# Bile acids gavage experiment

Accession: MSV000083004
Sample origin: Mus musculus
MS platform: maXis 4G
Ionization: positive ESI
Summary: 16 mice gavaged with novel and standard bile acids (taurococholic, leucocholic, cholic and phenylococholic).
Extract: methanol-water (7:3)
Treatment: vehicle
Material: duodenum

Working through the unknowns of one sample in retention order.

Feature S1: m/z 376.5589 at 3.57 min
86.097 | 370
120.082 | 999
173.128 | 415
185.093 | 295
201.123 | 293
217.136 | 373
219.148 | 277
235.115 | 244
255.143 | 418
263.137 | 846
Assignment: Low-mass fragments fit 86.097 C5H12N+.

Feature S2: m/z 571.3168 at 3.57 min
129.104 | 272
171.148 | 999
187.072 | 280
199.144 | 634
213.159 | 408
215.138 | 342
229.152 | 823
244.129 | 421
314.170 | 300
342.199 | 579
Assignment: Unassigned.

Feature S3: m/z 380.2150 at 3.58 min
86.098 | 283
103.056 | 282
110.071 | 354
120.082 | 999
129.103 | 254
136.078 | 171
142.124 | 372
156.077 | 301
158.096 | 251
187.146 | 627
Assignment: Likely formula C19H29N3O5 ([M+H]+, ion C19H30N3O5+).

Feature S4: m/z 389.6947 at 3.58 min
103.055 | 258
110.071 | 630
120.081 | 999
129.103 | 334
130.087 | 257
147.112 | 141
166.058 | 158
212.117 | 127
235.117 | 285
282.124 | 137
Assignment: Low-mass fragments fit 147.112 C6H15N2O2+, 129.103 C6H13N2O+, 120.081 C8H10N+.

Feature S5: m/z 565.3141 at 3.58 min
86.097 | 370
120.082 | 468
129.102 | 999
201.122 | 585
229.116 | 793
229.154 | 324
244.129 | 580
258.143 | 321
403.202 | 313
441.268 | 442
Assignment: Low-mass fragments fit 129.102 C6H13N2O+.

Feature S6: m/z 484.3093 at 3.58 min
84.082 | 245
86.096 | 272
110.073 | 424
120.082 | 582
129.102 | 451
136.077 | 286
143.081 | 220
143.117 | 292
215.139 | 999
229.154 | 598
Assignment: Low-mass fragments fit 143.081 C6H11N2O2+, 86.096 C5H12N+.

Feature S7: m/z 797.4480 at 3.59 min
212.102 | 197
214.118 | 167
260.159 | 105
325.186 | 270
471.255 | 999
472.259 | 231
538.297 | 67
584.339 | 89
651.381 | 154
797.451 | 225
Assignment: Likely formula C35H60N10O11 ([M+H]+, ion C35H61N10O11+).
Peak formulas, by exact mass: 212.102 C9H14N3O3+; 214.118 C9H16N3O3+; 797.451 C35H61N10O11+ (precursor)

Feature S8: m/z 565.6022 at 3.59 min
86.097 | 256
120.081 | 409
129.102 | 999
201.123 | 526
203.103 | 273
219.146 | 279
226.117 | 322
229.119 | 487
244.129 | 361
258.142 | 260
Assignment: Low-mass fragments fit 129.102 C6H13N2O+, 120.081 C8H10N+, 86.097 C5H12N+.

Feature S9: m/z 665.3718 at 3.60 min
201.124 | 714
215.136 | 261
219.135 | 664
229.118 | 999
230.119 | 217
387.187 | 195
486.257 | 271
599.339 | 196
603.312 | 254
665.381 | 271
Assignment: No annotation.

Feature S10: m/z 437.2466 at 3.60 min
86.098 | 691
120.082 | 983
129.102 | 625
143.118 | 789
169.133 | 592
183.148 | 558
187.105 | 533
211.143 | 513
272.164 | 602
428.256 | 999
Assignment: Low-mass fragments fit 143.118 C7H15N2O+, 129.102 C6H13N2O+.

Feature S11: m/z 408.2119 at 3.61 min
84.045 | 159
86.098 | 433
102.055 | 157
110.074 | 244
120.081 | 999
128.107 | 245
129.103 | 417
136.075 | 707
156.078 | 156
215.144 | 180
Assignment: [M+H]+ of C20H29N3O6; a weak lead is Glu-Leu-Phe, CC(C)CC(NC(=O)C(N)CCC(=O)O)C(=O)NC(Cc1ccccc1)C(=O)O or something close to it. A better scan would help confirm this.
Possible structures for C20H29N3O6 [M+H]+ (probability): Glu-Ile-Phe, CCC(C)C(NC(=O)C(N)CCC(=O)O)C(=O)NC(Cc1ccccc1)C(=O)O, p=0.20; Glu-Leu-Phe, CC(C)CC(NC(=O)C(N)CCC(=O)O)C(=O)NC(Cc1ccccc1)C(=O)O, p=0.15; Leu-Glu-Phe, CC(C)CC(N)C(=O)NC(CCC(=O)O)C(=O)NC(Cc1ccccc1)C(=O)O, p=0.04; Ile-Glu-Phe, CCC(C)C(N)C(=O)NC(CCC(=O)O)C(=O)NC(Cc1ccccc1)C(=O)O, p=0.03; other, p=0.58
Peak formulas, by exact mass: 84.045 C4H6NO+; 102.055 C4H8NO2+; 120.081 C8H10N+; 128.107 C7H14NO+; 136.075 C8H10NO+

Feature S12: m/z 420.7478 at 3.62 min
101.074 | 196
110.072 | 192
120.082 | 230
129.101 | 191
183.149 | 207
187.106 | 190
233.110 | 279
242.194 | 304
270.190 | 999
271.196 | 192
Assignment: Not annotated.

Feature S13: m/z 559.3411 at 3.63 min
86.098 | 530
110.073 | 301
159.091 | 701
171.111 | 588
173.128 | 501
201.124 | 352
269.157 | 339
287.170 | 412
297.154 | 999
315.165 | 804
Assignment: Likely formula C25H46N6O8 ([M+H]+, ion C25H47N6O8+). A better scan would help confirm this.
Peak formulas, by exact mass: 159.091 C10H11N2+; 173.128 C8H17N2O2+; 269.157 C7H21N6O5+; 287.170 C12H23N4O4+; 315.165 C13H23N4O5+

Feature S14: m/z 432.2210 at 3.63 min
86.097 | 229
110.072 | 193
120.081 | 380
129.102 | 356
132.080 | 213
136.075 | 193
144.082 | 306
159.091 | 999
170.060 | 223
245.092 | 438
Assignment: Best ion formula, uncertain: C21H30N5O5+.
Peak formulas, by exact mass: 120.081 C8H10N+; 129.102 C6H13N2O+; 132.080 C9H10N+; 136.075 C8H10NO+; 159.091 C10H11N2+; 170.060 C11H8NO+; 245.092 C13H13N2O3+

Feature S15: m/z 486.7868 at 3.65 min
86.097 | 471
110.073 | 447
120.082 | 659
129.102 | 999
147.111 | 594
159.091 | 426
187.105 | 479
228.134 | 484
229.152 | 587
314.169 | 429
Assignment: Low-mass fragments fit 159.091 C10H11N2+, 129.102 C6H13N2O+.

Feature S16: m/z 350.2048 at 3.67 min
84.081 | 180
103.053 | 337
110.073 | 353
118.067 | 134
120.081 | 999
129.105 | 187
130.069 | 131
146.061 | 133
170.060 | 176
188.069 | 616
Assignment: Best ion formula, uncertain: C18H28N3O4+.
Peak formulas, by exact mass: 84.081 C5H10N+; 103.053 C8H7+; 120.081 C8H10N+; 170.060 C11H8NO+; 188.069 C11H10NO2+

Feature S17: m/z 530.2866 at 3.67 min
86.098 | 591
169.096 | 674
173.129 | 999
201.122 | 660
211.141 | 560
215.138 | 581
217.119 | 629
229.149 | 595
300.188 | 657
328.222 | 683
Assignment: Unassigned.

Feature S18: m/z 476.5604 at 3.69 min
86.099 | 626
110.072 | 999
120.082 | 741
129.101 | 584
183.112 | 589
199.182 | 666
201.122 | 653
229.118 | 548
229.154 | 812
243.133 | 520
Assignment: Unassigned.

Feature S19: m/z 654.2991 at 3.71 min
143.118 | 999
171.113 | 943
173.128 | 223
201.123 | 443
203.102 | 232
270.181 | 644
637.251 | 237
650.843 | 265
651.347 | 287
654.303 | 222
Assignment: Low-mass fragments fit 143.118 C7H15N2O+.

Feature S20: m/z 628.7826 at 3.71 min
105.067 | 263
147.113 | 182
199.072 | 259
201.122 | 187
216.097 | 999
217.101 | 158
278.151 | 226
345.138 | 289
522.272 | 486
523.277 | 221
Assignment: Low-mass fragments fit 147.113 C6H15N2O2+.

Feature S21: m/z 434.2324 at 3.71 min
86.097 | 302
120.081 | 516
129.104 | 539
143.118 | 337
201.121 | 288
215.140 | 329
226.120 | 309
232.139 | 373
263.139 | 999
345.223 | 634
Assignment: Low-mass fragments fit 143.118 C7H15N2O+, 120.081 C8H10N+, 86.097 C5H12N+.

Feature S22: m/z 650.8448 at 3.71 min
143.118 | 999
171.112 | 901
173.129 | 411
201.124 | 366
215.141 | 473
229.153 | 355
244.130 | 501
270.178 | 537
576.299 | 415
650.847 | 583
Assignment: Low-mass fragments fit 143.118 C7H15N2O+.

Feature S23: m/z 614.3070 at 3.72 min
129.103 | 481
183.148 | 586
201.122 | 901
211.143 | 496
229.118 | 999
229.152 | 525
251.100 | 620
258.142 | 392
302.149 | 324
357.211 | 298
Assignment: Low-mass fragments fit 129.103 C6H13N2O+.

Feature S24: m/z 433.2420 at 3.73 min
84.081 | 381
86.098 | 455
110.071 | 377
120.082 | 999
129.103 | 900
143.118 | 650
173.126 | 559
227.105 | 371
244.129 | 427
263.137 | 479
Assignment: Low-mass fragments fit 143.118 C7H15N2O+, 129.103 C6H13N2O+, 84.081 C5H10N+.

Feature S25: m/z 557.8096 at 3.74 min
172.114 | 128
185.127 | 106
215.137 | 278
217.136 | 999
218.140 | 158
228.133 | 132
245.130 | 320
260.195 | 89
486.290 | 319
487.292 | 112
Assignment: Unknown.

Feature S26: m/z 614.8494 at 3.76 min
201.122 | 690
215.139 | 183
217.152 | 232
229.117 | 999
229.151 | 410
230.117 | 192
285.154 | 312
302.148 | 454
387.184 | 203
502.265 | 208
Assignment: No confident match or formula.

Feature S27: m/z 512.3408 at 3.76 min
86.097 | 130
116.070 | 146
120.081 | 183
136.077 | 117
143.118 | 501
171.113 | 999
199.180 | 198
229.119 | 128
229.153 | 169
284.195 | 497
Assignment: Likely formula C25H45N5O6 ([M+H]+, ion C25H46N5O6+).
Peak formulas, by exact mass: 86.097 C5H12N+; 116.070 C5H10NO2+; 120.081 C8H10N+; 143.118 C7H15N2O+; 171.113 C8H15N2O2+; 199.180 C11H23N2O+; 229.119 C13H15N3O+•; 229.153 C11H21N2O3+; 284.195 C14H26N3O3+

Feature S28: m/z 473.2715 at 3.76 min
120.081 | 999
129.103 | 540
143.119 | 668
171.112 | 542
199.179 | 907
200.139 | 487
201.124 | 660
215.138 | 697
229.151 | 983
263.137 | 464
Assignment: Best ion formula, uncertain: C25H37N4O5+. A better scan would help confirm this.
Peak formulas, by exact mass: 120.081 C8H10N+; 129.103 C6H13N2O+; 171.112 C8H15N2O2+; 200.139 C9H18N3O2+; 201.124 C9H17N2O3+; 215.138 C10H19N2O3+; 263.137 C14H19N2O3+

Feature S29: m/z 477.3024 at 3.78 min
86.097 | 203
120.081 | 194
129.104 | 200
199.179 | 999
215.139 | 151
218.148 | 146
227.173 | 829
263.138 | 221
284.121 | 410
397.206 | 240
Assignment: Low-mass fragments fit 120.081 C8H10N+, 86.097 C5H12N+.

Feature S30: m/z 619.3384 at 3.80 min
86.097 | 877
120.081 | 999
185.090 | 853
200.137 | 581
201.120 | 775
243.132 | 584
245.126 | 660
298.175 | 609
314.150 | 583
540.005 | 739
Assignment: Low-mass fragments fit 120.081 C8H10N+.
